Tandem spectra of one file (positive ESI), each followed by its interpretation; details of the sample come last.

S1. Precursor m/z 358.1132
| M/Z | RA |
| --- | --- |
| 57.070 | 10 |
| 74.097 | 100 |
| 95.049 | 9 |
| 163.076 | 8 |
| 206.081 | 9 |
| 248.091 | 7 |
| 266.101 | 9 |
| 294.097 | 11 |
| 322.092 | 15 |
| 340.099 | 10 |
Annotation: Best ion formula, uncertain: C15H20NO9+. This scan alone may not settle the call. Elutes at 1.9 min.

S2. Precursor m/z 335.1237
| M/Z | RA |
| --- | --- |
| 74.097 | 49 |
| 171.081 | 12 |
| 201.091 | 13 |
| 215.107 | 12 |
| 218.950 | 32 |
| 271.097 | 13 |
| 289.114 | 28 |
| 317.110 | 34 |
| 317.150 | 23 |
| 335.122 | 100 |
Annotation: Best ion formula, uncertain: C16H19N2O6+. Another ion of the same compound would help confirm this. Elutes at 1.9 min.

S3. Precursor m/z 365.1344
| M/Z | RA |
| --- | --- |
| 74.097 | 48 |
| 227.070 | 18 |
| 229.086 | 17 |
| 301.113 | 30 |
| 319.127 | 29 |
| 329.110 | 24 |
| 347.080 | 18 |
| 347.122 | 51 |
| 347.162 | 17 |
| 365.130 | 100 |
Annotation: By mass alone: 74.097 C4H12N+. Elutes at 1.9 min.

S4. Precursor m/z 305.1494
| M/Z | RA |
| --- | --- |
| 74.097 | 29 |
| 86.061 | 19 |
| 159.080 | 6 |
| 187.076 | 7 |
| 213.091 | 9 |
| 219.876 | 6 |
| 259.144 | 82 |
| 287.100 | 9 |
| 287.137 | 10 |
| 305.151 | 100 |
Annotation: Main product ions: 259.144 C15H19N2O2+, 213.091 C14H13O2+, 187.076 C12H11O2+, 159.080 C11H11O+, 86.061 C4H8NO+, 74.097 C4H12N+. Likely formula C16H20N2O4 ([M+H]+, ion C16H21N2O4+). Elutes at 1.9 min.

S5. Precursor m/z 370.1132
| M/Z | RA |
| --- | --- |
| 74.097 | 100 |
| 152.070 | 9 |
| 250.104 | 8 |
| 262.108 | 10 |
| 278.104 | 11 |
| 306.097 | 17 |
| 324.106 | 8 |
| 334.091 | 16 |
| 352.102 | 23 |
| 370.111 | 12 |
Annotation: Main product ions: 306.097 C15H16NO6+, 278.104 C14H16NO5+, 262.108 C14H16NO4+, 152.070 C8H10NO2+, 74.097 C4H12N+. Best ion formula, uncertain: C16H20NO9+. Elutes at 1.9 min.

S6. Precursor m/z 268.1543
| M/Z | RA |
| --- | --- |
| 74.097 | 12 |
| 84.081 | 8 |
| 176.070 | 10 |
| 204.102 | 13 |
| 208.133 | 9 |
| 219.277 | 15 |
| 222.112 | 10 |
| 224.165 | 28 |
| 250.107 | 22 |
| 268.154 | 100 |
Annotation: Best ion formula, uncertain: C14H22NO4+. This scan alone may not settle the call. Elutes at 1.9 min.

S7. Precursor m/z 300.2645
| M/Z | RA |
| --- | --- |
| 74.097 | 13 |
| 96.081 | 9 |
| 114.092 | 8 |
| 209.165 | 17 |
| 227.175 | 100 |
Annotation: Fragments: 227.175 C12H23N2O2+, 114.092 C6H12NO+, 96.081 C6H10N+, 74.097 C4H12N+. Best ion formula, uncertain: C16H34N3O2+. Elutes at 1.9 min.

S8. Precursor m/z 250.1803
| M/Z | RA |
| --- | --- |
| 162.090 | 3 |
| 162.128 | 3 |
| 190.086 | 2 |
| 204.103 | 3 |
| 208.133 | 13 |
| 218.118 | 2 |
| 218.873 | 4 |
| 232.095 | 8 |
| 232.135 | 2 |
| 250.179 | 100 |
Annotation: Peaks explained: 208.133 C12H18NO2+, 162.128 C11H16N+. Likely formula C15H23NO2 ([M+H]+, ion C15H24NO2+). Elutes at 2.0 min.

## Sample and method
Source given for the study: environmental samples
Acquired on: Q Exactive
This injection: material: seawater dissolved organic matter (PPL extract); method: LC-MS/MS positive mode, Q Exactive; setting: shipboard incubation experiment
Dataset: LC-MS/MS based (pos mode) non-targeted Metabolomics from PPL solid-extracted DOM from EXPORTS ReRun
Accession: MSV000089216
